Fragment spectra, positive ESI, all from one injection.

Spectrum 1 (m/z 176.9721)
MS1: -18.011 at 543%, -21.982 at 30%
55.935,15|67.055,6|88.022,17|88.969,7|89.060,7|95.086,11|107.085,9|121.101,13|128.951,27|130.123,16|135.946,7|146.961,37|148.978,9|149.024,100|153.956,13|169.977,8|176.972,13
Reads as inorganic or metal-containing ion. Confidence 0.80. It comes off at 104 s. Energy setting: 30.

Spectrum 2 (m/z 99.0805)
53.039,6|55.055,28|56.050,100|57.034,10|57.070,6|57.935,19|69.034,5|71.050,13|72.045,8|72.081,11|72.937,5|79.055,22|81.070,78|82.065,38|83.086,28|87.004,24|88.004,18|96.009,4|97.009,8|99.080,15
C6H11O+; most likely C6H10O as [M+H]+. No structure assigned. The spectrum may be mixed. It comes off at 108 s. Energy setting: 30.

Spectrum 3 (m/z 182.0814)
72.938,12|87.044,18 C4H7O2+ (loss of C5H5NO)|95.060,17|103.039,54 C4H7O3+ (loss of C5H5N)|105.034,54 C7H5O+ (loss of C2H7NO2)|107.070,14|113.964,57|119.049,25 C8H7O+ (loss of CH5NO2)|119.070,14|123.044,41 C7H7O2+ (loss of C2H5NO)|131.974,37|136.076,100 C8H10NO+ (loss of CH2O2)|139.982,10|141.958,11|147.044,15 C9H7O2+ (loss of H2O + NH3)|155.974,16|158.977,11|159.969,17|165.054,44 C9H9O3+ (loss of NH3)|165.076,10|177.956,11|182.081,12 precursor
Likely Tyrosine, NC(Cc1ccc(O)cc1)C(=O)O or a close isomer (C9H11NO3, [M+H]+). Confidence 0.73. The spectrum may be mixed. It comes off at 114 s. Energy setting: 30.
Candidates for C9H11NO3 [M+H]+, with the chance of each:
  Tyrosine, NC(Cc1ccc(O)cc1)C(=O)O, p=0.46
  something else, p=0.54

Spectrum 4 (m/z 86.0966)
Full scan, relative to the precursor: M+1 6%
53.003,6|57.058,5|58.066,3 C3H8N+ (loss of C2H4)|69.034,7|69.070,25 C5H9+ (loss of NH3)|86.097,100 precursor
C5H12N+; most likely C5H11N as [M+H]+. No structure assigned. Confidence 0.88. It comes off at 100 s. Energy setting: 30.
Candidates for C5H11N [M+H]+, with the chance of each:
  Piperidine, C1CCNCC1, p=0.43
  pentan-2-imine, CCCC(C)=N, p=0.14
  2-methylbutan-1-imine, CCC(C)C=N, p=0.05
  2-Methylpyrrolidine, CC1CCCN1, p=0.03
  something else, p=0.35

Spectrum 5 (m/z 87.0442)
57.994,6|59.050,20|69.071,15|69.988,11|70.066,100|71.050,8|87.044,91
Fragments with one fitting formula: 59.050 C3H7O+. Formula: undetermined. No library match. The spectrum may be mixed. It comes off at 107 s. Energy setting: 30.

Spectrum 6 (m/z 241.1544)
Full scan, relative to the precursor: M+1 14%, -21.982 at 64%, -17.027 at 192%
58.066,3 C3H8N+|84.081,4 C5H10N+|196.096,2 C10H14NO3+ (loss of C2H7N)|202.854,2|212.103,3|241.155,100 precursor
Ion formula probably C12H21N2O3+. Confidence 0.88. It comes off at 101 s. Energy setting: 30.

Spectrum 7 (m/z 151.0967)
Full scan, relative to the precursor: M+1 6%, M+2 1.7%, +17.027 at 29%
89.060,100 C4H9O2+ (loss of C2H6O2)|107.086,4|130.086,6
C6H15O4+; most likely C6H14O4 as [M+H]+. No structure assigned. Confidence 0.77. It comes off at 113 s. Energy setting: 30.
Candidates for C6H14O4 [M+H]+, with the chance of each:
  Triethylene glycol, OCCOCCOCCO, p=0.41
  something else, p=0.59

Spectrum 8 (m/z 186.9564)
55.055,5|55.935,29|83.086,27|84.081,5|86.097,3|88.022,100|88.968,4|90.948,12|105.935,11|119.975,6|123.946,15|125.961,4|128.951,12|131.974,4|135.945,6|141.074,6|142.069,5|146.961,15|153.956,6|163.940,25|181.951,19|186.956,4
Reads as inorganic or metal-containing ion. Confidence 0.80. The spectrum may be mixed. It comes off at 111 s. Energy setting: 30.

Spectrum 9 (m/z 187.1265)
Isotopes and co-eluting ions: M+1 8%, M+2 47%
55.055,5 C4H7+|55.935,19|72.938,4|83.086,23 C6H11+|88.022,100 C3H6NS+ (loss of C6H13N)|90.948,10|105.935,8|113.964,6|118.943,5|119.975,5|123.945,12|128.951,15|135.946,7|136.953,6|141.074,7|142.069,5 C7H12NS+ (loss of C2H7N)|146.061,4|146.961,10|153.956,5|163.940,22|181.951,22|187.126,46 precursor
Ion formula probably C9H19N2S+. The call may need more than this one scan. Confidence 0.80. It comes off at 107 s. Energy setting: 30.
Candidates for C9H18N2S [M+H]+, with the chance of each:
  3-cyclohexyl-1,1-dimethylthiourea, CN(C)C(=S)NC1CCCCC1, p=0.41
  something else, p=0.59

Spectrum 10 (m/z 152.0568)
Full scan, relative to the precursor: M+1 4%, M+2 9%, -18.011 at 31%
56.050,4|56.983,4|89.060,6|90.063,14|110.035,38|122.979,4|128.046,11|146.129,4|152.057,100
Ion formula probably C5H6N5O+. It comes off at 106 s. Energy setting: 30.

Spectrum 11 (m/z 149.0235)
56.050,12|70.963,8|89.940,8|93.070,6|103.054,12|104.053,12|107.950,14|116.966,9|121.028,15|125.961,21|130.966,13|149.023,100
Ion formula probably C8H5O3+. A better scan would help confirm this. The spectrum may be mixed. It comes off at 112 s. Energy setting: 30.

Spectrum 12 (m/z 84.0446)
55.055,3|56.050,50 C3H6N+ (loss of CO)|57.070,3|60.989,2|67.055,5|84.045,100 precursor
C4H6NO+; most likely C4H5NO as [M+H]+. No structure assigned. Confidence 0.80. The spectrum may be mixed. It comes off at 100 s. Energy setting: 30.

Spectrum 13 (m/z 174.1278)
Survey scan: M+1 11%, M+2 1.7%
72.081,2 C4H10N+|87.044,5|88.022,4|98.984,1|118.065,6 C8H8N+ (loss of C4H8)|128.071,2|129.102,2|130.032,2|132.045,2|132.081,19 C9H10N+ (loss of C3H6)|138.033,2|144.081,2 C10H10N+ (loss of C2H6)|145.088,3 C10H11N+•|146.060,2|146.095,2 C10H12N+ (loss of C2H4)|158.096,2 C11H12N+ (loss of CH4)|159.104,4 C11H13N+•|174.128,100 precursor
Tentatively 2,2,4-Trimethyl-1,2-dihydroquinoline, CC1=CC(C)(C)Nc2ccccc21 (C12H15N, [M+H]+). Confidence 0.64. It comes off at 109 s. Energy setting: 30.
Candidates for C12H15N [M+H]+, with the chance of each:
  2,2,4-Trimethyl-1,2-dihydroquinoline, CC1=CC(C)(C)Nc2ccccc21, p=0.64
  something else, p=0.36

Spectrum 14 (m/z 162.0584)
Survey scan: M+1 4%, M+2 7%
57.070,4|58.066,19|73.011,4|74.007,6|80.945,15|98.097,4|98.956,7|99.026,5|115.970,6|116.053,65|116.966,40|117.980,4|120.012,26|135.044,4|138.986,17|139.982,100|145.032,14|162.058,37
Ion formula probably C6H12NO2S+. The call may need more than this one scan. Much of the strong signal is not assigned to this ion. It comes off at 102 s. Energy setting: 30.

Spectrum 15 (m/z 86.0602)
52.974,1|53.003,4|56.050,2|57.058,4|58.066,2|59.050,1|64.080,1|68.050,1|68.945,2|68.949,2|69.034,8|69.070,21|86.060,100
C4H8NO+; most likely C4H7NO as [M+H]+. No structure assigned. The spectrum may be mixed. It comes off at 101 s. Energy setting: 30.

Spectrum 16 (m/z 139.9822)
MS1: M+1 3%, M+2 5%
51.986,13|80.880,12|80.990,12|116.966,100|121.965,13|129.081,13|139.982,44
Reads as inorganic or metal-containing ion. Confidence 0.65. It comes off at 109 s. Energy setting: 30.

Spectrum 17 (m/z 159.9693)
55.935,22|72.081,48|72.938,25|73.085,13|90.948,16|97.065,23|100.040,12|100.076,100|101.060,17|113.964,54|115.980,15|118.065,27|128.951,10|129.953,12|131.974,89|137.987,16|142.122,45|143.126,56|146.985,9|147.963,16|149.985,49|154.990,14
Probably not a sample metabolite as such: iron adduct ion, FeC4H5N2Na+. Confidence 0.97. The spectrum may be mixed. It comes off at 103 s. Energy setting: 30.

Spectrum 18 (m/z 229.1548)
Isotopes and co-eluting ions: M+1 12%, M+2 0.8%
58.066,2 C3H8N+|60.081,4 C3H10N+|70.066,11 C4H8N+|72.081,1 C4H10N+|84.045,1 C4H6NO+|86.097,5 C5H12N+|98.060,1 C5H8NO+|114.055,2 C5H8NO2+|116.071,7 C5H10NO2+|118.087,1|124.076,2 C7H10NO+|142.086,16 C7H12NO2+ (loss of C4H9NO)|170.081,1 C8H12NO3+ (loss of C3H9N)|183.112,1 C9H15N2O2+ (loss of C2H6O)|193.097,1|229.155,100 precursor
Tentatively Tmap, CC(C(=O)N1CCCC1C(=O)[O-])[N+](C)(C)C (C11H21N2O3, [M]+). Confidence 0.68. It comes off at 100 s. Energy setting: 30.
Candidates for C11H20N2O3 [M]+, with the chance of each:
  Tmap, CC(C(=O)N1CCCC1C(=O)[O-])[N+](C)(C)C, p=0.68
  something else, p=0.32

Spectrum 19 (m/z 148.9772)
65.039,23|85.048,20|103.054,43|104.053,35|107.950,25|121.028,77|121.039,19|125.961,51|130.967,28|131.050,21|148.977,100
Reads as inorganic or metal-containing ion. Confidence 0.80. The spectrum may be mixed. It comes off at 108 s. Energy setting: 30.

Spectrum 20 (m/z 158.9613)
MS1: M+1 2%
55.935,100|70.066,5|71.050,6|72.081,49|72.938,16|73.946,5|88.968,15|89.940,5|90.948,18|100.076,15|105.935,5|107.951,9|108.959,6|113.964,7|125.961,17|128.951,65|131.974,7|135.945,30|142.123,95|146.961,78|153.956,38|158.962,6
Probably not a sample metabolite as such: iron adduct ion, FeC3H5NO3+. Confidence 0.97. It comes off at 101 s. Energy setting: 30.

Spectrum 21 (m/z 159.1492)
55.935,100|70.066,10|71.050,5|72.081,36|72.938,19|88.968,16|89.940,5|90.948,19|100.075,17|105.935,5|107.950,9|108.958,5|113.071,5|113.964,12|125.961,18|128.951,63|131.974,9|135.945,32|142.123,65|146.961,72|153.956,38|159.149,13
C8H19N2O+; most likely C8H18N2O as [M+H]+. No structure assigned. Much of the strong signal is not assigned to this ion. The spectrum may be mixed. It comes off at 98 s. Energy setting: 30.

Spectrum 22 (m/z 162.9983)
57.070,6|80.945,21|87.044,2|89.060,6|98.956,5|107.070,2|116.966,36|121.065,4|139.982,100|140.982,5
Reads as inorganic or metal-containing ion. Confidence 0.80. The spectrum may be mixed. It comes off at 110 s. Energy setting: 30.

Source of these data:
Acquired on: Thermo Scientific Q Exactive Plus
